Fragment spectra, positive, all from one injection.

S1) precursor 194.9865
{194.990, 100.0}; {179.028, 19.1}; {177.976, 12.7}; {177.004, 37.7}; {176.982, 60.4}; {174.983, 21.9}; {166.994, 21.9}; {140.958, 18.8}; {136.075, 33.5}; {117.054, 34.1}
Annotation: Reads as inorganic or metal-containing ion. A better scan would help confirm this. Estimated probability 0.78. Retention 1.4 min.

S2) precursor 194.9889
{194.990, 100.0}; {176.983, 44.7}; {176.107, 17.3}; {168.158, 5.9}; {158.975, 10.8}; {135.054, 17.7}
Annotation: Tentative composition C6H4NaO6+. A better scan would help confirm this. Retention 1.5 min.

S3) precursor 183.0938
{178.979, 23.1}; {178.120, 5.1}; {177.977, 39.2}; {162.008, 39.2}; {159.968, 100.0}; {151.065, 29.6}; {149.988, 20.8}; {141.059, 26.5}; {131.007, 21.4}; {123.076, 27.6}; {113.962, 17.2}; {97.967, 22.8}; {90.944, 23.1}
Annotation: Reads as inorganic or metal-containing ion. A better scan would help confirm this. Estimated probability 0.70. Retention 1.6 min.

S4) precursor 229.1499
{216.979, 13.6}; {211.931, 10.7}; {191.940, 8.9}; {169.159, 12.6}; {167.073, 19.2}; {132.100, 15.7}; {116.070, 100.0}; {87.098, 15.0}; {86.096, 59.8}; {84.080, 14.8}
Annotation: Fragments with one fitting formula: 86.096 C5H12N+. Often a marker: 86.096 (leucine or isoleucine immonium); isomers are possible. No confident formula. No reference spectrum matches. Retention 1.6 min.

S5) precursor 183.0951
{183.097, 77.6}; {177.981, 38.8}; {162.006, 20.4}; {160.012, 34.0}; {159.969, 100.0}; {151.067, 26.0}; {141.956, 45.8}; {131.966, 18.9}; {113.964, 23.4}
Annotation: Reads as inorganic or metal-containing ion. A better scan would help confirm this. Estimated probability 0.75. Retention 1.6 min.

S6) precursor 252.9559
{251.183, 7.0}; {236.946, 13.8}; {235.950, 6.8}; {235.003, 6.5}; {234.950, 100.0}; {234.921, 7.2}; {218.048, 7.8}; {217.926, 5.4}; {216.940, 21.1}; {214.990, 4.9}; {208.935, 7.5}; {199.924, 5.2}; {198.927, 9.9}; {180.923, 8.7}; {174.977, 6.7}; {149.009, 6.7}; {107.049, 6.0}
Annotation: Reads as inorganic or metal-containing ion. Estimated probability 0.80. Retention 1.6 min.

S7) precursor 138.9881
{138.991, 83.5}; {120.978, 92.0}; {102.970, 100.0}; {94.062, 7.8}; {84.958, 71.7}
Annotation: Reads as inorganic or metal-containing ion. A better scan would help confirm this. Estimated probability 0.77. Retention 1.8 min.

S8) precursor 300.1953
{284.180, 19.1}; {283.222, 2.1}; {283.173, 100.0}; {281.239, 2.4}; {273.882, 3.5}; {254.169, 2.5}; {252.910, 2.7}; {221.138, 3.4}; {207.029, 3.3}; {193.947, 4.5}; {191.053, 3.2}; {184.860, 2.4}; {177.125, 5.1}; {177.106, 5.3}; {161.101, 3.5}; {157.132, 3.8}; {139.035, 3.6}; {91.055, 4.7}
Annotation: Tentative composition C19H26NO2+. A better scan would help confirm this. Much of the strong signal is not assigned to this ion. Retention 2.1 min.

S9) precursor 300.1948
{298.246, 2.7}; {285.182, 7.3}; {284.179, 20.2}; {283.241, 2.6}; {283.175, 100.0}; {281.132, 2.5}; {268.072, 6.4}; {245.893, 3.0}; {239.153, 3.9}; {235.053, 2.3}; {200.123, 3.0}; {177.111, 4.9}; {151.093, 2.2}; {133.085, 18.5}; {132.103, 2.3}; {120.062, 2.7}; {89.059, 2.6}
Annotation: Tentative composition C19H26NO2+. Much of the strong signal is not assigned to this ion. Retention 2.1 min.

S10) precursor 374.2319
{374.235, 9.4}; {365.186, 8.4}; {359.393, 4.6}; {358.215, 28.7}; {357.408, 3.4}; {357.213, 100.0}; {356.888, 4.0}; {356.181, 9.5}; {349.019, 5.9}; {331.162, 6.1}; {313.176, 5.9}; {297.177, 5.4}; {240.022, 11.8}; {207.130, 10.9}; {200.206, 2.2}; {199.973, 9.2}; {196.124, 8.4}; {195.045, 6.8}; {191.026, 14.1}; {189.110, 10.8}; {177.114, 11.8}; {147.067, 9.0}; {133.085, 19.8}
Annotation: Formula candidates: C19H36NO4S+ (65% of fragment height). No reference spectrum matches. Retention 2.2 min.

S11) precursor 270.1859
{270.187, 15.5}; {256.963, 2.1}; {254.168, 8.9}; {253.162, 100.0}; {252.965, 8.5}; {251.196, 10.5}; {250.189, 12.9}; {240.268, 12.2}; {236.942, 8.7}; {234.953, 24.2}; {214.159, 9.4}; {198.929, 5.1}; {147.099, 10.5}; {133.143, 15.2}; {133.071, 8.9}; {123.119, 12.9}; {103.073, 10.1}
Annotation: Mass differences fit NH3 to 253.162. Formula candidates: C18H24NO+ (34% of fragment height). Top candidate: [M+H]+ of C18H23NO. Under C18H24NO+: main product ions: 253.162 C18H21O+, 214.159 C15H20N+, 123.119 C9H15+. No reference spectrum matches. Retention 2.3 min.

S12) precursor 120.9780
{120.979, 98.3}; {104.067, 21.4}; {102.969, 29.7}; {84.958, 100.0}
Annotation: Reads as inorganic or metal-containing ion. A better scan would help confirm this. Estimated probability 0.78. Retention 2.4 min.

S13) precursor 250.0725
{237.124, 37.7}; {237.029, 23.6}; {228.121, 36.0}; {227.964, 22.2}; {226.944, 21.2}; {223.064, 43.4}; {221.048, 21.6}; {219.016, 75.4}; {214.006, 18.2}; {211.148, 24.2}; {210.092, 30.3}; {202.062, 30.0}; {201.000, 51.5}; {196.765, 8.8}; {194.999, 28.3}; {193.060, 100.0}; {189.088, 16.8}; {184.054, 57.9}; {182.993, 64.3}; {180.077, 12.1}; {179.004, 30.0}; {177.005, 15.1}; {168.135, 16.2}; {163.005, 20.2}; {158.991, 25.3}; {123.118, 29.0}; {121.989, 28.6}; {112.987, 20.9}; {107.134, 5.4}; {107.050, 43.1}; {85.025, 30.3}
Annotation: Mass differences fit HCN to 223.064. No confident formula. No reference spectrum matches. Retention 2.5 min.

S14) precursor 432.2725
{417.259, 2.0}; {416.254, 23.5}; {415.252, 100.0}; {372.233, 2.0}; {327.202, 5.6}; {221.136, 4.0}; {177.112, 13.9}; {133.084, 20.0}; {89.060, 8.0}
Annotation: Fragments with one fitting formula: 89.060 C4H9O2+. Formula candidates: C25H38NO5+ (84% of fragment height). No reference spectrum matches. Retention 2.6 min.

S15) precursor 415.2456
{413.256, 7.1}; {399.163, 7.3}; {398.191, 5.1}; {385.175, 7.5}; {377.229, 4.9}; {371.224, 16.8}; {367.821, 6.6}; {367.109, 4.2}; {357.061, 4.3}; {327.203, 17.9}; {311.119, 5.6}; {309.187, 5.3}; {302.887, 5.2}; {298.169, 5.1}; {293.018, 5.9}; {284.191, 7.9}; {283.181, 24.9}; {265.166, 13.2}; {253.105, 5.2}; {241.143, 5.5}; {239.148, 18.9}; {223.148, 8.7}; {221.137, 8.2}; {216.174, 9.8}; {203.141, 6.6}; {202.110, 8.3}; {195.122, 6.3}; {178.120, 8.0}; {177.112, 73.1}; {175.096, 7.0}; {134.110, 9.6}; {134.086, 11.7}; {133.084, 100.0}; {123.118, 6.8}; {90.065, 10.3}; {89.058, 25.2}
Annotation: Fragments with one fitting formula: 123.118 C9H15+, 89.058 C4H9O2+. Often a marker: 89.058 (polyethylene glycol unit); isomers are possible. No confident formula. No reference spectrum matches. Retention 2.6 min.

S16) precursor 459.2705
{457.223, 7.6}; {423.923, 7.7}; {415.257, 32.7}; {413.927, 8.1}; {402.063, 7.9}; {397.872, 8.3}; {384.185, 9.5}; {377.285, 7.4}; {375.215, 11.9} <C15H36O8P+ (loss of C5H8O)>; {372.235, 12.9}; {371.225, 11.6}; {356.869, 8.2}; {330.199, 8.6}; {327.104, 7.6}; {325.764, 8.7}; {309.199, 11.2}; {283.177, 14.8}; {265.180, 18.3}; {239.142, 8.5}; {226.063, 8.2}; {222.142, 9.3}; {221.138, 33.0} <C10H21O5+>; {203.129, 7.7} <C10H19O4+>; {199.979, 9.1}; {195.120, 11.3}; {189.081, 9.7}; {177.193, 14.1}; {177.110, 79.0} <C8H17O4+>; {175.097, 24.2} <C8H15O4+>; {157.076, 8.0}; {133.142, 9.5}; {133.086, 100.0} <C6H13O3+>; {129.099, 7.6}; {107.070, 10.4} <C4H11O3+>; {89.059, 78.5} <C4H9O2+>; {87.041, 7.9}
Annotation: [M+H]+ of C20H43O9P; a weak lead is CCCCCCCCCCOCCOCCOCCOCCOCCOP(=O)(O)O or something close to it. Estimated probability 0.68. Retention 2.7 min.
Ranked candidates for C20H43O9P [M+H]+: CCCCCCCCCCOCCOCCOCCOCCOCCOP(=O)(O)O: 0.68 | none of these: 0.32

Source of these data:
Organism or sample type: Homo sapiens
Instrument: maXis
Preparation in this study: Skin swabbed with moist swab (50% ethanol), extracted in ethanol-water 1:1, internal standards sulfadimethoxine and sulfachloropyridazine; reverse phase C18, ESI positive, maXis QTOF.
Extract: ethanol-water 1:1
Method: C18 reverse phase, ESI positive, maXis
Material: facial skin swab
Clinical group: healthy
Data set: Shiseido skin samples
Repository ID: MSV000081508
